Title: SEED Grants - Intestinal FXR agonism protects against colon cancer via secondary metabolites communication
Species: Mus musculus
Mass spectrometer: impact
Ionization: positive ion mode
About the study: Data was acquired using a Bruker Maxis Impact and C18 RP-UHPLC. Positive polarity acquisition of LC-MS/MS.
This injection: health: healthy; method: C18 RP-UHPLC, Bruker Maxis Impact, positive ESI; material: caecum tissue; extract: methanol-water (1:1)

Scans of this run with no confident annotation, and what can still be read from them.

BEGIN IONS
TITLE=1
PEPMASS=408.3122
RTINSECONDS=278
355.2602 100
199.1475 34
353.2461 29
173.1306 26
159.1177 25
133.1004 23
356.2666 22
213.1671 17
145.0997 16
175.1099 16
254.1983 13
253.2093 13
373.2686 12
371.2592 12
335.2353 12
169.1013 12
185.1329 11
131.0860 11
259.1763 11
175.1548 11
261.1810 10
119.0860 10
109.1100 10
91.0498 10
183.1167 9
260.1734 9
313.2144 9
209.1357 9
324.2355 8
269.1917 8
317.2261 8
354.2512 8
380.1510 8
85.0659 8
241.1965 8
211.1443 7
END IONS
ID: Tentative composition C24H42NO4+. This scan alone may not settle the call.

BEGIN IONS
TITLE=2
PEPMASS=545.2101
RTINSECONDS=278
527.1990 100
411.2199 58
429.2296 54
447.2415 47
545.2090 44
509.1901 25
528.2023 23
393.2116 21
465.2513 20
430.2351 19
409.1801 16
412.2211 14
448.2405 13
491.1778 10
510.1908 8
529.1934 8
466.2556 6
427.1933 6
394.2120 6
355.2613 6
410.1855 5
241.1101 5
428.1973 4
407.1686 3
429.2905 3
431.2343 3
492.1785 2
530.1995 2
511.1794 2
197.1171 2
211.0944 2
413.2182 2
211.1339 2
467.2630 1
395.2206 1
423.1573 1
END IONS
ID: Losses from the precursor: H2O to 527.1990, 2 H2O to 509.1901, SO3 to 465.2513. Formula: undetermined. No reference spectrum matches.

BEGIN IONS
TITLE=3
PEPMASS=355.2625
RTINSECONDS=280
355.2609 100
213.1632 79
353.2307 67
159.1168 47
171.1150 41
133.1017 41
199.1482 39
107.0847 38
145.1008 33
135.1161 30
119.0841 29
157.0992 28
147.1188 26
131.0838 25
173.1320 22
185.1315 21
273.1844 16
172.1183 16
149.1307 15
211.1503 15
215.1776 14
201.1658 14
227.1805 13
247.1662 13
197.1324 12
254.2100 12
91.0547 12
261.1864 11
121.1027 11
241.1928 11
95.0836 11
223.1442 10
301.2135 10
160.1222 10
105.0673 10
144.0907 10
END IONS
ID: Ion formula C24H35O2+; adduct and structure open. This scan alone may not settle the call.

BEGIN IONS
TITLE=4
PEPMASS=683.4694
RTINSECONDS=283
353.2289 100 C18H34NaO5+
354.2327 19
351.2137 10 C18H32NaO5+
622.0291 4
355.2316 4
352.2177 3
500.2590 1
END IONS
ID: Tentative composition C36H68NaO10+.

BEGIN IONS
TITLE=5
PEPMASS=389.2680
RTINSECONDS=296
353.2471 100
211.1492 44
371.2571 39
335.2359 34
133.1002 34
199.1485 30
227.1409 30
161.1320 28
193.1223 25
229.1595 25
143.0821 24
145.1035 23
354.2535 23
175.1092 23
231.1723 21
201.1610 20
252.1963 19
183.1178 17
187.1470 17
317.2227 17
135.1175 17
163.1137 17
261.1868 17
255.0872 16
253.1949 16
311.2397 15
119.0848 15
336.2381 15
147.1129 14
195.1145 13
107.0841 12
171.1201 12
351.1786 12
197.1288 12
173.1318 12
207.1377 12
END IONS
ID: Ion formula C24H37O4+; adduct and structure open.

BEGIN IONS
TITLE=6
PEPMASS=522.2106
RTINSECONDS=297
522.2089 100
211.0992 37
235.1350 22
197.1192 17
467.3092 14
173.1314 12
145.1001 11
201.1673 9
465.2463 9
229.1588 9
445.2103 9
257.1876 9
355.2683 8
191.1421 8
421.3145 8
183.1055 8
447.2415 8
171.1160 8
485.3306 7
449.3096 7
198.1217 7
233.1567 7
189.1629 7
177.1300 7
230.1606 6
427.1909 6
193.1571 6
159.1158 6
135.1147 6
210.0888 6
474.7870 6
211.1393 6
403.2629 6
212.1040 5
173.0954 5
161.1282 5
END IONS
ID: Low-mass fragments fit 173.1314 C13H17+, 171.1160 C13H15+, 161.1282 C7H17N2O2+, 159.1158 C12H15+, 145.1001 C11H13+. Formula: undetermined. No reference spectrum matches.

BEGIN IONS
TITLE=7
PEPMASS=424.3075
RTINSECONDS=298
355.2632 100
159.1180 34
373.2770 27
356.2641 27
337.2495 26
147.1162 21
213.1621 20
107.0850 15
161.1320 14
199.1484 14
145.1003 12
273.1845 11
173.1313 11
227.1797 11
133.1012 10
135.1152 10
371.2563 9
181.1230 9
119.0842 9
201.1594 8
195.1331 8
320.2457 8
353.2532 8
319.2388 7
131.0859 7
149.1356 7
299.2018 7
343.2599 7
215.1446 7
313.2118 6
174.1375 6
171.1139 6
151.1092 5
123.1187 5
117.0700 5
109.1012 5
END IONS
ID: Tentative composition C24H42NO5+.

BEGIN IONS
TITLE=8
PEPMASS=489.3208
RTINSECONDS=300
197.1177 100 C11H17O3+
191.1416 49 C13H19O+
187.1477 42 C14H19+
175.1483 40 C13H19+
161.1315 36 C12H17+
173.1317 35 C13H17+
193.1576 29 C13H21O+
147.1168 25 C11H15+
407.2964 25
119.0851 24 C9H11+
198.1216 24
133.1007 20 C10H13+
159.1159 18 C12H15+
205.1577 16 C14H21O+
107.0844 15 C8H11+
145.1010 15 C11H13+
105.0691 14 C8H9+
425.3079 14
215.1413 14
174.1355 12
199.1499 12
201.1621 12
131.0858 12 C10H11+
177.1266 11 C12H17O+
269.1901 11 C19H25O+
389.2837 11 C28H37O+ loss of CH8O5
205.1202 10
203.1404 10
163.1504 10
196.1131 10
149.1305 10
213.1638 10 C16H21+
189.1638 9 C14H21+
397.3076 9 C27H41O2+ loss of C2H4O4
183.1016 9 C10H15O3+
233.1553 9
END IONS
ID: Likely formula C29H44O6 ([M+H]+, ion C29H45O6+).
Ranked candidates for C29H44O6 [M+H]+: CC1(C)CCC2(C(=O)O)CCC3=C(CCC4C3(C)CCC3C4(C)CC(O)C(O)C3(C)C(=O)O)C2C1: 0.15; something else: 0.85
